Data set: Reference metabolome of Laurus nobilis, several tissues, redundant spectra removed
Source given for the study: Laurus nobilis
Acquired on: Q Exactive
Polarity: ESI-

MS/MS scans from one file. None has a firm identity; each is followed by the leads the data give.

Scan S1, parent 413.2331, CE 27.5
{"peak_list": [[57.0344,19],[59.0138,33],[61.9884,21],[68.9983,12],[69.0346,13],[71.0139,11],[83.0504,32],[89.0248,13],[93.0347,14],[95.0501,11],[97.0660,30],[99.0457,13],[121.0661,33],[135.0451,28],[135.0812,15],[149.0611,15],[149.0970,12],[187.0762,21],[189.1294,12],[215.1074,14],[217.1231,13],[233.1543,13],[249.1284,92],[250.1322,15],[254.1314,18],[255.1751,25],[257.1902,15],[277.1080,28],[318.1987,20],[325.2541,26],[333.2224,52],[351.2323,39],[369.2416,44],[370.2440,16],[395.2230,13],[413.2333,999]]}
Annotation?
Best ion formula, uncertain: C25H33O5-.
Fragment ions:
m/z 57.0344 C3H5O-
m/z 59.0138 C2H3O2-
m/z 68.9983 C3HO2-
m/z 69.0346 C4H5O-
m/z 71.0139 C3H3O2-
m/z 83.0504 C5H7O-
m/z 89.0248 C3H5O3-
m/z 93.0347 C6H5O-
m/z 95.0501 C6H7O-
m/z 97.0660 C6H9O-
m/z 99.0457 C5H7O2-
m/z 121.0661 C8H9O-
m/z 135.0451 C8H7O2-
m/z 135.0812 C9H11O-
m/z 149.0611 C9H9O2-
m/z 149.0970 C10H13O-
m/z 187.0762 C12H11O2-
m/z 189.1294 C13H17O-
m/z 215.1074 C14H15O2-
m/z 217.1231 C14H17O2-
m/z 233.1543 C15H21O2-
m/z 249.1284 C18H17O-
m/z 254.1314 C17H18O2-•
m/z 255.1751 C18H23O-
m/z 277.1080 C15H17O5-
m/z 318.1987 C23H26O-•
m/z 325.2541 C23H33O-
m/z 333.2224 C24H29O-
m/z 395.2230 C25H31O4-
m/z 413.2333 precursor

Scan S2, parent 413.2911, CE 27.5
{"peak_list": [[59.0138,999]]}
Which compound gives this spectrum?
Ion C23H41O6-, likely [M-H]- of C23H42O6; structure open.
Fragment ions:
m/z 59.0138 C2H3O2-

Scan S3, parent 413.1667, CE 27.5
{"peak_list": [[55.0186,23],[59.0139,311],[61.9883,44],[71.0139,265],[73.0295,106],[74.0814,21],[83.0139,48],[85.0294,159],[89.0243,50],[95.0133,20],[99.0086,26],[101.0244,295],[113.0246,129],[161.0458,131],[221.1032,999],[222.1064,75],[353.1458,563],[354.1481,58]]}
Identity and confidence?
[M+CH3COO]- of C14H26O10; a weak lead is CCCOC1OC(CO)C(O)C(O)C1OC1OCC(O)C(O)C1O or something close to it. Class: Organooxygen compounds.
Fragment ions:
m/z 59.0139 C2H3O2-
m/z 71.0139 C3H3O2-
m/z 73.0295 C3H5O2-
m/z 83.0139 C4H3O2-
m/z 85.0294 C4H5O2-
m/z 89.0243 C3H5O3-
m/z 101.0244 C4H5O3-
m/z 113.0246 C5H5O3-
m/z 161.0458 C6H9O5-
m/z 221.1032 C9H17O6-
m/z 353.1458 C14H25O10-
Structure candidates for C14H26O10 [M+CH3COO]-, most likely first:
CCCOC1OC(CO)C(O)C(O)C1OC1OCC(O)C(O)C1O: 0.35
CC(C)OC1OC(COC2OCC(O)C(O)C2O)C(O)C(O)C1O: 0.05
CCCOC1OC(COC2OCC(O)C(O)C2O)C(O)C(O)C1O: 0.05
none of these: 0.55

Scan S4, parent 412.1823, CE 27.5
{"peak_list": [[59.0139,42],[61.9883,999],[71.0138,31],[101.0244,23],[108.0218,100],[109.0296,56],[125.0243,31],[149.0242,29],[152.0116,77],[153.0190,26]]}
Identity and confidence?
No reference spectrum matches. Formula candidates: C16H30NO11- (score 0.88, explains 82%). Under C16H30NO11-: fragment formulas: 109.0296 C6H5O2-, 59.0139 C2H3O2-.

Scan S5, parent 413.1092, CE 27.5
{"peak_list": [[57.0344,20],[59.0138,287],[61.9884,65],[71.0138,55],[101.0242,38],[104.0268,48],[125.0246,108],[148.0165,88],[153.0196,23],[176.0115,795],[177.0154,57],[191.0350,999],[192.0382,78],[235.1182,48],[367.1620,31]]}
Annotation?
Likely Scopolin, COc1cc2ccc(=O)oc2cc1OC1OC(CO)C(O)C(O)C1O or a close isomer (C16H18O9, [M+CH3COO]-). Class: Coumarins and derivatives.
Fragment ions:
m/z 59.0138 C2H3O2-
m/z 71.0138 C3H3O2-
m/z 125.0246 C6H5O3-
m/z 191.0350 C10H7O4-
Structure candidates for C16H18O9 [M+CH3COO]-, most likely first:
Scopolin, COc1cc2ccc(=O)oc2cc1OC1OC(CO)C(O)C(O)C1O: 0.35
Magnolioside, COc1cc2oc(=O)ccc2cc1OC1OC(CO)C(O)C(O)C1O: 0.07
none of these: 0.58

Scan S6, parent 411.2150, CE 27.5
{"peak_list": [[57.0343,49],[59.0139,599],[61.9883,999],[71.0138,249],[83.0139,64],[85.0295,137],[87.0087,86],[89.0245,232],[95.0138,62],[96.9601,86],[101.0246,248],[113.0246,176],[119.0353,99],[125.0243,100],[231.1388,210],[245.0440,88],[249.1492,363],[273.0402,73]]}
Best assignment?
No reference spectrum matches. No formula scored well. Low-mass fragments fit 125.0243 C6H5O3-, 119.0353 C4H7O4-, 113.0246 C5H5O3-, 101.0246 C4H5O3-, 95.0138 C5H3O2-, 89.0245 C3H5O3-, 87.0087 C3H3O3-, 85.0295 C4H5O2-, 83.0139 C4H3O2-, 71.0138 C3H3O2-, 59.0139 C2H3O2-. Commonly read as 113.0246 (hexuronic acid or hexose fragment), 89.0245 (lactate), though other structures fit.

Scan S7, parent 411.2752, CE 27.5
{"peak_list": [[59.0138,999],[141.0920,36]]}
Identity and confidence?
Ion C23H39O6-, likely [M-H]- of C23H40O6; structure open.
Fragment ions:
m/z 59.0138 C2H3O2-

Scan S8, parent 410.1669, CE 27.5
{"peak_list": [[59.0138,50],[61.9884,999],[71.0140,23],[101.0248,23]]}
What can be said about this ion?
Best ion formula, uncertain: C16H28NO11-.
Fragment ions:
m/z 59.0138 C2H3O2-

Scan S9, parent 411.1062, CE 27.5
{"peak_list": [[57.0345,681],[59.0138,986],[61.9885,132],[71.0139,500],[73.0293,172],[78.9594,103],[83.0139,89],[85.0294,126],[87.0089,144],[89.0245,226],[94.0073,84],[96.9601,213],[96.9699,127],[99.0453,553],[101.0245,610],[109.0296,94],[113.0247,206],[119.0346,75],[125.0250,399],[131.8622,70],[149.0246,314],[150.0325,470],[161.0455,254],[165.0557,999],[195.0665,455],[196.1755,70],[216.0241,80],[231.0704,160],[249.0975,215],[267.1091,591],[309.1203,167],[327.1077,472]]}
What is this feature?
Best ion formula, uncertain: C16H24ClO10-.
Fragment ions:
m/z 57.0345 C3H5O-
m/z 59.0138 C2H3O2-
m/z 71.0139 C3H3O2-
m/z 73.0293 C3H5O2-
m/z 78.9594 CClO2-
m/z 83.0139 C4H3O2-
m/z 85.0294 C4H5O2-
m/z 87.0089 C3H3O3-
m/z 89.0245 C3H5O3-
m/z 96.9699 CH2ClO3-
m/z 99.0453 C5H7O2-
m/z 101.0245 C4H5O3-
m/z 109.0296 C6H5O2-
m/z 113.0247 C5H5O3-
m/z 119.0346 C4H7O4-
m/z 125.0250 C6H5O3-
m/z 149.0246 C8H5O3-
m/z 150.0325 C8H6O3-•
m/z 161.0455 C6H9O5-
m/z 165.0557 C9H9O3-
m/z 195.0665 C10H11O4-
m/z 267.1091 C10H19O8-
m/z 309.1203 C12H21O9-

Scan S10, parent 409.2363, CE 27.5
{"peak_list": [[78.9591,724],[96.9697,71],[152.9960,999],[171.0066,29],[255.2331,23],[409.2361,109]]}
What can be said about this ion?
Likely the lipid LPA 16:0 (C19H39O7P, [M-H]-).
Fragment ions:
m/z 78.9591 O3P-
m/z 96.9697 H2O4P-
m/z 152.9960 C3H6O5P-
m/z 409.2361 precursor

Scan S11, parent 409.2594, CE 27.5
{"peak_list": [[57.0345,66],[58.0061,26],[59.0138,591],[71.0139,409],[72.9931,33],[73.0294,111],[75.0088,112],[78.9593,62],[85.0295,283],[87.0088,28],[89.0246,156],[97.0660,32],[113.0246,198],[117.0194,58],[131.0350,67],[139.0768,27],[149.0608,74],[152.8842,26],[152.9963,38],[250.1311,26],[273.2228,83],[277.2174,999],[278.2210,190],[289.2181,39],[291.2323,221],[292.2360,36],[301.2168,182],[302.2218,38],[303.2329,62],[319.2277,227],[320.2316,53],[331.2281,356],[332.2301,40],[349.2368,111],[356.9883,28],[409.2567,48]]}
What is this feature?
Best ion formula, uncertain: C23H37O6-.
Fragment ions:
m/z 57.0345 C3H5O-
m/z 59.0138 C2H3O2-
m/z 71.0139 C3H3O2-
m/z 73.0294 C3H5O2-
m/z 75.0088 C2H3O3-
m/z 85.0295 C4H5O2-
m/z 89.0246 C3H5O3-
m/z 113.0246 C5H5O3-
m/z 117.0194 C4H5O4-
m/z 131.0350 C5H7O4-
m/z 149.0608 C9H9O2-
m/z 273.2228 C19H29O-
m/z 277.2174 C18H29O2-
m/z 303.2329 C20H31O2-
m/z 319.2277 C20H31O3-
m/z 331.2281 C21H31O3-
m/z 409.2567 precursor

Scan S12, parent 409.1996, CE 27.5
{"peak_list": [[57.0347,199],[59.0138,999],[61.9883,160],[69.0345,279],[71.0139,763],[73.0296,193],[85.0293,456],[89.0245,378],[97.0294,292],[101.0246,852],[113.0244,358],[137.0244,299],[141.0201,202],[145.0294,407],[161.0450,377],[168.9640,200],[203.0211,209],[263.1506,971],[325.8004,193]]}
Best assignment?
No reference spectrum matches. No formula scored well. Low-mass fragments fit 141.0201 C6H5O4-, 137.0244 C7H5O3-, 113.0244 C5H5O3-, 101.0246 C4H5O3-, 97.0294 C5H5O2-, 89.0245 C3H5O3-, 85.0293 C4H5O2-, 73.0296 C3H5O2-, 71.0139 C3H3O2-, 69.0345 C4H5O-, 59.0138 C2H3O2-, 57.0347 C3H5O-. Commonly read as 137.0244 (hydroxybenzoate), 113.0244 (hexuronic acid or hexose fragment), 89.0245 (lactate), though other structures fit.

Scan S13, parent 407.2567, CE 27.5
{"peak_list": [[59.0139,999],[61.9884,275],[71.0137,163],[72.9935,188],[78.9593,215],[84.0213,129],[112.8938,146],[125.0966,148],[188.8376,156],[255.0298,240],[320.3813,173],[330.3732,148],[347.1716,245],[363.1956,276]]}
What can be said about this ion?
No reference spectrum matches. Formula candidates: C20H40O6P- (score 0.69, explains 42%). Under C20H40O6P-: peaks explained: 363.1956 C17H32O6P-, 125.0966 C8H13O-, 78.9593 O3P-, 72.9935 C2HO3-, 71.0137 C3H3O2-, 59.0139 C2H3O2-.

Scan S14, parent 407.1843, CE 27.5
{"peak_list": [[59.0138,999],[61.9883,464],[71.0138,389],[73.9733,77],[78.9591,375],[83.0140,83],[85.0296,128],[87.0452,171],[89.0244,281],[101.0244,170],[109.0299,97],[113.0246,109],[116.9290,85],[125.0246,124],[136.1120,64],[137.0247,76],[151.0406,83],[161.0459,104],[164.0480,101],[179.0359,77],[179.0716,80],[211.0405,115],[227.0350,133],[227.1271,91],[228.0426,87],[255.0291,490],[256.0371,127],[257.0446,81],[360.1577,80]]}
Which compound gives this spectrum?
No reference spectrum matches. No formula scored well. Low-mass fragments fit 161.0459 C6H9O5-, 125.0246 C6H5O3-, 113.0246 C5H5O3-, 109.0299 C6H5O2-, 101.0244 C4H5O3-, 89.0244 C3H5O3-, 87.0452 C4H7O2-, 85.0296 C4H5O2-, 83.0140 C4H3O2-, 71.0138 C3H3O2-, 59.0138 C2H3O2-. Commonly read as 89.0244 (lactate), though other structures fit.

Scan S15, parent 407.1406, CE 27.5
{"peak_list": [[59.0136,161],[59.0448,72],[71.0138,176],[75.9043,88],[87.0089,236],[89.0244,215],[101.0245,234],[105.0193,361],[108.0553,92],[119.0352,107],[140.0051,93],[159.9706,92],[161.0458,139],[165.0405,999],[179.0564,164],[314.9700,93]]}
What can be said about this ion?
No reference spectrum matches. No formula scored well. Low-mass fragments fit 161.0458 C6H9O5-, 119.0352 C4H7O4-, 105.0193 C3H5O4-, 101.0245 C4H5O3-, 89.0244 C3H5O3-, 87.0089 C3H3O3-, 71.0138 C3H3O2-, 59.0136 C2H3O2-. Commonly read as 89.0244 (lactate), though other structures fit.
